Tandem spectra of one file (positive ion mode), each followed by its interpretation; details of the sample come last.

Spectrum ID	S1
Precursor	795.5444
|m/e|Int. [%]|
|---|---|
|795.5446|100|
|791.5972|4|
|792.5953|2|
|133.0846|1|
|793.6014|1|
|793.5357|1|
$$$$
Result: Ion formula C39H80NaO14+; adduct and structure open. Another ion of the same compound would help confirm this. Retention 6.4 min.

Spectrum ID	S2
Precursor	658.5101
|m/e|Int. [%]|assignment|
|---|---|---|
|658.5090|100|C33H72NO11+ (precursor)|
|133.0853|17|C6H13O3+|
|89.0590|14|C4H9O2+|
|641.4805|13|C33H69O11+ loss of NH3|
|154.0867|10|C8H12NO2+|
|482.3840|10||
|177.1115|8|C8H17O4+|
|642.4810|5||
|142.0874|4||
|365.1351|4||
|85.1031|3||
|500.3912|3||
|265.1647|3|C12H25O6+|
|597.4638|2||
|644.4330|2||
|97.1011|2|C7H13+|
|643.4966|2||
|656.4963|2||
$$$$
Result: Tentative composition C33H72NO11+. Retention 6.4 min.

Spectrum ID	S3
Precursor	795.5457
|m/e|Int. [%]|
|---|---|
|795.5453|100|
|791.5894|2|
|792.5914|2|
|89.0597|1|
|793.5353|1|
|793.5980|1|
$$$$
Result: Tentative composition C39H80NaO14+. Another ion of the same compound would help confirm this. Retention 6.5 min.

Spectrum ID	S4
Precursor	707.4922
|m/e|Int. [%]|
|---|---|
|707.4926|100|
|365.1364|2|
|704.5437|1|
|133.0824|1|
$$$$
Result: Tentative composition C35H72NaO12+. Another ion of the same compound would help confirm this. Retention 6.5 min.

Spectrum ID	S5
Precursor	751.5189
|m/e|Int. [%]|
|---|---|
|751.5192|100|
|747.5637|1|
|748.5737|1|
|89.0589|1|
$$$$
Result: Tentative composition C37H76NaO13+. Another ion of the same compound would help confirm this. Retention 6.5 min.

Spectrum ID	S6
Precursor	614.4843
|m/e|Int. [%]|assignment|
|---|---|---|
|614.4847|100|C31H68NO10+ (precursor)|
|597.4554|26|C31H65O10+ loss of NH3|
|133.0853|19|C6H13O3+|
|89.0597|15|C4H9O2+|
|598.4630|9||
|177.1118|7|C8H17O4+|
|85.1010|6|C6H13+|
|415.2502|4||
|99.1158|4|C7H15+|
|271.2635|4|C17H35O2+|
|221.1384|2|C10H21O5+|
|113.1332|2|C8H17+|
|134.0888|2||
|315.2894|2|C19H39O3+|
|111.1153|2||
|117.0883|2||
|599.4642|2||
|127.1496|2||
$$$$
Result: [M+NH4]+ of C31H64O10; a weak lead is CCCCCCCCCCCCCOCCOCCOCCOCCOCCOCCOCCOCCOCCO or something close to it. Retention 6.5 min.
Possible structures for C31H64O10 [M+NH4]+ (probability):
- CCCCCCCCCCCCCOCCOCCOCCOCCOCCOCCOCCOCCOCCO 0.37
- CC(C)CCCCCCCCCCOCCOCCOCCOCCOCCOCCOCCOCCOCCO 0.06
- CCCCCCCCCCC(C)COCCOCCOCCOCCOCCOCCOCCOCCOCCO 0.04
- other 0.53

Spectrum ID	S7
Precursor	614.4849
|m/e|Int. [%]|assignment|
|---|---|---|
|614.4854|100|C31H68NO10+ (precursor)|
|597.4602|28||
|133.0857|21|C6H13O3+|
|89.0596|17|C4H9O2+|
|598.4641|10||
|177.1122|9|C8H17O4+|
|85.1014|5|C6H13+|
|113.1328|4|C8H17+|
|221.1381|3|C10H21O5+|
|415.2498|3||
|183.2103|2|C13H27+|
|127.1479|2|C9H19+|
|99.1155|2||
|327.2021|2|C14H31O8+|
|134.0890|2||
|271.2670|2||
|117.0893|2||
|553.4326|1|C29H61O9+ loss of C2H7NO|
$$$$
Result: Ion formula C31H68NO10+; adduct and structure open. Retention 6.5 min.

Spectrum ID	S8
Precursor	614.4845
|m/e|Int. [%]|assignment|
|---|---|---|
|614.4855|100|C31H68NO10+ (precursor)|
|597.4584|21|C31H65O10+ loss of NH3|
|133.0858|21|C6H13O3+|
|89.0598|20|C4H9O2+|
|177.1121|10|C8H17O4+|
|598.4612|10||
|183.2104|4|C13H27+|
|415.2568|3||
|221.1370|3|C10H21O5+|
|134.0894|3||
|85.1004|3|C6H13+|
|90.0618|2||
|265.1648|2|C12H25O6+|
|99.1171|2|C7H15+|
|353.2163|2||
|271.2656|2||
|316.2982|1|C22H38N+|
|553.4313|1|C29H61O9+ loss of C2H7NO|
$$$$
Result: [M+NH4]+ of C31H64O10; a weak lead is CCCCCCCCCCCCCOCCOCCOCCOCCOCCOCCOCCOCCOCCO or something close to it. Retention 6.5 min.
Possible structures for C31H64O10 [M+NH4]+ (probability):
- CCCCCCCCCCCCCOCCOCCOCCOCCOCCOCCOCCOCCOCCO 0.37
- CC(C)CCCCCCCCCCOCCOCCOCCOCCOCCOCCOCCOCCOCCO 0.06
- CCCCCCCCCCC(C)COCCOCCOCCOCCOCCOCCOCCOCCOCCO 0.04
- other 0.53

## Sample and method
Organism: Homo sapiens
Acquired on: maXis
Preparation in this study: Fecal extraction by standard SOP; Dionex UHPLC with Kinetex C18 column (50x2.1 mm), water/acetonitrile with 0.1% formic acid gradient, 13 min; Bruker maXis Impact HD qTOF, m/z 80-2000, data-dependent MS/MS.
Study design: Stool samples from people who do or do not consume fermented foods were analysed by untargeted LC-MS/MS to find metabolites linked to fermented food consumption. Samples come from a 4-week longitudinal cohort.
Material: feces
Title: Danone fermentation study
MassIVE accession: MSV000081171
